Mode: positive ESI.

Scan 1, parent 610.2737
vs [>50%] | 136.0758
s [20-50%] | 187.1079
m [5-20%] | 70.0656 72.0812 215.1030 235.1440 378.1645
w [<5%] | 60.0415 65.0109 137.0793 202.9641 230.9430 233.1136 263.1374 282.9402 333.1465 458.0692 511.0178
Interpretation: Tentatively H-Phe-Met-OH, CSCCC(NC(=O)C(N)Cc1ccccc1)C(=O)O or a related isomer (C14H20N2O3S, [2M+NH4]+). Another ion of the same compound would help confirm this. tR 2.1 min.
Peak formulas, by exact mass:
- 70.0656 C4H8N+
- 72.0812 C4H10N+
- 136.0758 C8H10NO+
- 187.1079 C8H15N2O3+
- 215.1030 C9H15N2O4+
- 235.1440 C13H19N2O2+

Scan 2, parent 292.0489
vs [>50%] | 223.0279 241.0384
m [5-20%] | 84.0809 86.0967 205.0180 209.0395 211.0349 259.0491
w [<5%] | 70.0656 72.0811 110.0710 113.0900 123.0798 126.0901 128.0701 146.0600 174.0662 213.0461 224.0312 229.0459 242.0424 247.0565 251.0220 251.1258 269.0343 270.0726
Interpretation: Small ions: 86.0967 C5H12N+, 84.0809 C5H10N+. Possible markers: 86.0967 (leucine or isoleucine immonium). tR 2.6 min.

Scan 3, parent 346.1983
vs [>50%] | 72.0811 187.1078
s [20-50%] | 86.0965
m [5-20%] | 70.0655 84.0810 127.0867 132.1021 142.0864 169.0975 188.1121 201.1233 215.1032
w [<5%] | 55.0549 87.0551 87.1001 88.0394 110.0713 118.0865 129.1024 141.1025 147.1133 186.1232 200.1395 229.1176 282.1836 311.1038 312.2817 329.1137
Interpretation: Tentatively Asp-Val-Leu, CC(C)CC(NC(=O)C(NC(=O)C(N)CC(=O)O)C(C)C)C(=O)O or a related isomer (C15H27N3O6, [M+H]+). Likely class: Polypeptides. tR 2.2 min.
Peak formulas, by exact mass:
- 70.0655 C4H8N+
- 72.0811 C4H10N+
- 84.0810 C5H10N+
- 86.0965 C5H12N+
- 127.0867 C6H11N2O+
- 132.1021 C6H14NO2+
- 142.0864 C7H12NO2+
- 169.0975 C8H13N2O2+ (C7H15NO4 lost)
- 187.1078 C8H15N2O3+ (C7H13NO3 lost)
- 201.1233 C9H17N2O3+ (C6H11NO3 lost)
- 215.1032 C9H15N2O4+ (C6H13NO2 lost)
Ranked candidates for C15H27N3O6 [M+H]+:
- Asp-Val-Leu, CC(C)CC(NC(=O)C(NC(=O)C(N)CC(=O)O)C(C)C)C(=O)O (0.29)
- Asp-Val-Ile, CCC(C)C(NC(=O)C(NC(=O)C(N)CC(=O)O)C(C)C)C(=O)O (0.12)
- not listed (0.59)

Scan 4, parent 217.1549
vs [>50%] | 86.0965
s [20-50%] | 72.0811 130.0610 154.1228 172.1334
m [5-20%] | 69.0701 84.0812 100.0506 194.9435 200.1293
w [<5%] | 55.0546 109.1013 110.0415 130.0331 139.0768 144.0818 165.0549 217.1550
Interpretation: C10H21N2O3+; most likely C10H20N2O3 as [M+H]+. No structure assigned. Likely class: Carboxylic acids and derivatives. tR 1.0 min.
Peak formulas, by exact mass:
- 69.0701 C5H9+ (C5H12N2O3 lost)
- 72.0811 C4H10N+ (C6H11NO3 lost)
- 84.0812 C5H10N+ (C5H11NO3 lost)
- 86.0965 C5H12N+ (C5H9NO3 lost)
- 109.1013 C8H13+ (C2H8N2O3 lost)
- 154.1228 C9H16NO+ (CH5NO2 lost)
- 172.1334 C9H18NO2+ (CH3NO lost)
- 200.1293 C10H18NO3+ (NH3 lost)
- 217.1550 C10H21N2O3+ precursor

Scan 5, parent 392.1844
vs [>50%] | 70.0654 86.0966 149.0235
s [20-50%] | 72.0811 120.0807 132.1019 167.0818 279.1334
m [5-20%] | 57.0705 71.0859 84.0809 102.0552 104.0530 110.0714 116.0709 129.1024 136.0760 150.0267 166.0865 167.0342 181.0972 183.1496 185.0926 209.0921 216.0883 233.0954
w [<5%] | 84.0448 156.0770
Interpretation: Best ion formula, uncertain: C16H30N3O6S+. This scan alone may not settle the call. tR 2.4 min.
Peak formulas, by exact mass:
- 57.0705 C4H9+
- 70.0654 C4H8N+
- 71.0859 C5H11+
- 72.0811 C4H10N+
- 84.0448 C4H6NO+
- 84.0809 C5H10N+
- 86.0966 C5H12N+
- 102.0552 C4H8NO2+
- 104.0530 C4H10NS+
- 110.0714 C5H8N3+
- 116.0709 C5H10NO2+
- 120.0807 C8H10N+
- 129.1024 C6H13N2O+
- 132.1019 C6H14NO2+
- 136.0760 C8H10NO+
- 149.0235 C8H5O3+
- 156.0770 C6H10N3O2+
- 166.0865 C9H12NO2+
- 167.0342 C8H7O4+
- 167.0818 C8H11N2O2+
- 181.0972 C9H13N2O2+
- 183.1496 C10H19N2O+
- 185.0926 C8H13N2O3+
- 209.0921 C10H13N2O3+ (C6H17NO3S lost)
- 233.0954 C9H17N2O3S+ (C7H13NO3 lost)
- 279.1334 C14H19N2O4+ (C2H11NO2S lost)

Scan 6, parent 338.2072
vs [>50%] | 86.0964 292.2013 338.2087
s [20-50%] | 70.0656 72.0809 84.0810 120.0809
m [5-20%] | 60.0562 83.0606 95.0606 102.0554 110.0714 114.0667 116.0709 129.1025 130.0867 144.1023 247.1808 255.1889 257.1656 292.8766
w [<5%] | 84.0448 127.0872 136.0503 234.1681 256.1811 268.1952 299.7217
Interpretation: C17H28N3O4+; most likely C17H27N3O4 as [M+H]+. No structure assigned. This scan alone may not settle the call. tR 2.2 min.
Peak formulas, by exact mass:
- 70.0656 C4H8N+
- 72.0809 C4H10N+
- 83.0606 C4H7N2+
- 84.0448 C4H6NO+
- 84.0810 C5H10N+
- 86.0964 C5H12N+
- 95.0606 C5H7N2+
- 102.0554 C4H8NO2+
- 110.0714 C5H8N3+
- 114.0667 C4H8N3O+
- 116.0709 C5H10NO2+
- 120.0809 C8H10N+
- 127.0872 C6H11N2O+
- 129.1025 C6H13N2O+
- 130.0867 C6H12NO2+
- 136.0503 C6H6N3O+
- 144.1023 C7H14NO2+ (C10H14N2O2 lost)
- 247.1808 C15H23N2O+ (C2H5NO3 lost)
- 256.1811 C16H22N3+ (CH6O4 lost)
- 257.1656 C16H21N2O+ (CH7NO3 lost)
- 292.2013 C16H26N3O2+ (CH2O2 lost)
- 338.2087 C17H28N3O4+ precursor

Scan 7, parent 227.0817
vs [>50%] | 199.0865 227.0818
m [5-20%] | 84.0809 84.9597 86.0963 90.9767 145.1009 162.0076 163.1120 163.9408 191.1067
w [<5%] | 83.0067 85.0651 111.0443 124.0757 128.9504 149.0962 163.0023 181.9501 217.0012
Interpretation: Best ion formula, uncertain: C13H11N2O2+. tR 2.5 min.
Peak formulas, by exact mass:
- 111.0443 C6H7O2+ (C7H4N2 lost)
- 199.0865 C12H11N2O+ (CO lost)
- 227.0818 C13H11N2O2+ precursor

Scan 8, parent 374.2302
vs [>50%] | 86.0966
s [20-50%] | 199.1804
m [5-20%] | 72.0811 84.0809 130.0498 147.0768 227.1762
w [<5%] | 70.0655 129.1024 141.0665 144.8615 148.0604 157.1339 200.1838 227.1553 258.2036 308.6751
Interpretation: Tentatively Ile-Ile-Glu, CCC(C)C(N)C(=O)NC(C(=O)NC(CCC(=O)O)C(=O)O)C(C)CC or a related isomer (C17H31N3O6, [M+H]+). tR 1.0 min.
Peak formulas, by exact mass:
- 70.0655 C4H8N+
- 72.0811 C4H10N+
- 84.0809 C5H10N+
- 86.0966 C5H12N+
- 130.0498 C5H8NO3+
- 147.0768 C5H11N2O3+
- 148.0604 C5H10NO4+
- 199.1804 C11H23N2O+ (C6H9NO5 lost)
- 227.1762 C12H23N2O2+ (C5H9NO4 lost)
Ranked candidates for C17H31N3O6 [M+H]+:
- Ile-Ile-Glu, CCC(C)C(N)C(=O)NC(C(=O)NC(CCC(=O)O)C(=O)O)C(C)CC (0.16)
- Leu-Leu-Glu, CC(C)CC(N)C(=O)NC(CC(C)C)C(=O)NC(CCC(=O)O)C(=O)O (0.10)
- Ile-Leu-Glu, CCC(C)C(N)C(=O)NC(CC(C)C)C(=O)NC(CCC(=O)O)C(=O)O (0.07)
- Leu-Ile-Glu, CCC(C)C(NC(=O)C(N)CC(C)C)C(=O)NC(CCC(=O)O)C(=O)O (0.05)
- not listed (0.62)

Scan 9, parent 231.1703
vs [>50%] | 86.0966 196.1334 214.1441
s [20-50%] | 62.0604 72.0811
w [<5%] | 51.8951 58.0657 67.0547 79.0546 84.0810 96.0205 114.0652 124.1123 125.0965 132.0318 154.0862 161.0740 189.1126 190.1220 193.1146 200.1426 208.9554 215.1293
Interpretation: C11H23N2O3+; most likely C11H22N2O3 as [M+H]+. No structure assigned. Likely class: Carboxylic acids and derivatives. tR 2.5 min.
Peak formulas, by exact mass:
- 62.0604 C2H8NO+ (C9H15NO2 lost)
- 72.0811 C4H10N+ (C7H13NO3 lost)
- 86.0966 C5H12N+ (C6H11NO3 lost)
- 124.1123 C8H14N+ (C3H9NO3 lost)
- 196.1334 C11H18NO2+ (H2O + NH3 lost)
- 214.1441 C11H20NO3+ (NH3 lost)
Ranked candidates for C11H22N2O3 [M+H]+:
- Valylleucine, CC(C)CC(NC(=O)C(N)C(C)C)C(=O)O (0.17)
- ValylIsoleucine, CCC(C)C(NC(=O)C(N)C(C)C)C(=O)O (0.11)
- not listed (0.72)

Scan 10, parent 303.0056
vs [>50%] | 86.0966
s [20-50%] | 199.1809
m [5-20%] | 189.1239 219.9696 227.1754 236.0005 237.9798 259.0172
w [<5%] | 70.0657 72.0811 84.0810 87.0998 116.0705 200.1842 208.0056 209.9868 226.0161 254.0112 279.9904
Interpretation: Reads as iron adduct ion (FeC12H11N2O4+). This scan alone may not settle the call. tR 1.5 min.

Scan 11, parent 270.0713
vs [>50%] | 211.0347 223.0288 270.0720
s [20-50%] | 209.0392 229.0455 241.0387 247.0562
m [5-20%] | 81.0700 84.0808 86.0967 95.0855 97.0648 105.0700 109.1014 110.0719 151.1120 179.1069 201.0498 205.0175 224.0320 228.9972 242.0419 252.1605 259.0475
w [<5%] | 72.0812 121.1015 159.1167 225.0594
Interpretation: Reads as calcium adduct ion (CaC10H18N2O2S+). tR 2.6 min.

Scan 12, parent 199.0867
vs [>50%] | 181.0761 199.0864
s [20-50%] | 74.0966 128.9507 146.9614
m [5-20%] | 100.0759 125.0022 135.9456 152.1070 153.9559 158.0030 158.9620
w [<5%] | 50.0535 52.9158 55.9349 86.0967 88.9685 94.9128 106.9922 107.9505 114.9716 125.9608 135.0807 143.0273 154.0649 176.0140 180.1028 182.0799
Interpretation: C12H11N2O+; most likely C12H10N2O as [M+H]+. No structure assigned. tR 2.3 min.

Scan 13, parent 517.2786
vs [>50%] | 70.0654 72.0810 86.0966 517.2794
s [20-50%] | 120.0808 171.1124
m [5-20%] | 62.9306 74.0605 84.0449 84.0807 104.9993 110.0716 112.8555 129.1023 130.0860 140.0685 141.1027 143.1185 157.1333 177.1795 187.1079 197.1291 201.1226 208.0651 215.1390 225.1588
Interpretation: C28H38N4NaO4+; most likely C28H38N4O4 as [M+Na]+. No structure assigned. Another ion of the same compound would help confirm this. tR 2.4 min.
Peak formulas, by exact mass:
- 70.0654 C4H8N+
- 72.0810 C4H10N+
- 74.0605 C3H8NO+
- 84.0449 C4H6NO+
- 84.0807 C5H10N+
- 86.0966 C5H12N+
- 110.0716 C5H8N3+
- 120.0808 C8H10N+
- 129.1023 C6H13N2O+
- 130.0860 C6H12NO2+
- 140.0685 C5H11NNaO2+
- 141.1027 C7H13N2O+
- 143.1185 C7H15N2O+
- 157.1333 C8H17N2O+
- 171.1124 C8H15N2O2+
- 187.1079 C8H15N2O3+
- 197.1291 C10H17N2O2+
- 201.1226 C9H17N2O3+
- 215.1390 C10H19N2O3+
- 517.2794 C28H38N4NaO4+ precursor

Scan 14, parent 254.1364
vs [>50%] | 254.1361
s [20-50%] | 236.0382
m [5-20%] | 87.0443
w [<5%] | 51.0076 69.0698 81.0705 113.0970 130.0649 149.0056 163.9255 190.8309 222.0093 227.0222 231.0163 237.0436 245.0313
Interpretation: Composition C11H21NNaO4+; not identified further. Another ion of the same compound would help confirm this. tR 2.6 min.

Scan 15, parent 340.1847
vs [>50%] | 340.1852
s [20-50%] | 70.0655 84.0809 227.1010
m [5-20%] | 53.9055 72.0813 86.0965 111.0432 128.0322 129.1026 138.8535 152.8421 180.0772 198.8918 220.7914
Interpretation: C14H27N3NaO5+; most likely C14H27N3O5 as [M+Na]+. No structure assigned. tR 2.0 min.
Peak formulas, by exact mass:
- 70.0655 C4H8N+
- 72.0813 C4H10N+
- 84.0809 C5H10N+
- 86.0965 C5H12N+
- 111.0432 C4H5N3O+•
- 128.0322 C3H7NNaO3+
- 129.1026 C6H13N2O+
- 180.0772 C8H10N3O2+ (C6H17NaO3 lost)
- 227.1010 C8H16N2NaO4+ (C6H11NO lost)
- 340.1852 C14H27N3NaO5+ precursor
